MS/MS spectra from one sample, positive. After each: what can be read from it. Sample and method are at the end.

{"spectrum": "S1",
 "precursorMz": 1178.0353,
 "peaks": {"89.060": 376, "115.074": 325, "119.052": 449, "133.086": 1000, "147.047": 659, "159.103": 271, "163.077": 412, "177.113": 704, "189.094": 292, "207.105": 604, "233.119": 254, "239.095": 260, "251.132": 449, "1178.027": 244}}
Fragments with one fitting formula: 159.103 C8H15O3+, 89.060 C4H9O2+. No confident formula. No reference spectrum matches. RT = 587 s

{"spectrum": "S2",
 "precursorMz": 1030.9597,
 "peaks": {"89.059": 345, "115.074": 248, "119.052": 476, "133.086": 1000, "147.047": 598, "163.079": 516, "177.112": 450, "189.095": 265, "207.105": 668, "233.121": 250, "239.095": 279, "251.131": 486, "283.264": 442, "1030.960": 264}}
Fragments with one fitting formula: 89.059 C4H9O2+. No confident formula. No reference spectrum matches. RT = 588 s

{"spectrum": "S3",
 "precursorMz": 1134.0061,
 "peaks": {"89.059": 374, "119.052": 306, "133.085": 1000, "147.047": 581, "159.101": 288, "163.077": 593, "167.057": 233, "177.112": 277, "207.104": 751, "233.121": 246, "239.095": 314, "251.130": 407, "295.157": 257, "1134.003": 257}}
Fragments with one fitting formula: 89.059 C4H9O2+. No confident formula. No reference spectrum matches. RT = 590 s

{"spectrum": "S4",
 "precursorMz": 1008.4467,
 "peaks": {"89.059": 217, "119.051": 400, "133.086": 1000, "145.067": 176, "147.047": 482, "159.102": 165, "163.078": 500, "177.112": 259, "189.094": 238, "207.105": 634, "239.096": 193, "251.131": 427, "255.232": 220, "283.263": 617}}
Fragments with one fitting formula: 159.102 C8H15O3+, 89.059 C4H9O2+. No confident formula. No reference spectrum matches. RT = 593 s

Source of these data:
Organism or sample type: Homo sapiens
Acquired on: maXis
Preparation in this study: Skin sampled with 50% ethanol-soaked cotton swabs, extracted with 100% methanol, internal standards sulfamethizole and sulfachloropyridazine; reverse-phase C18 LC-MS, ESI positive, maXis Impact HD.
Run details: time: lab visit; extract: methanol 100%; material: face skin swab; treatment: immunosuppressant therapy after organ transplant; clinical group: transplant recipients, chronic illness; side: Left; method: reverse phase C18, ESI positive, maXis Impact HD
Data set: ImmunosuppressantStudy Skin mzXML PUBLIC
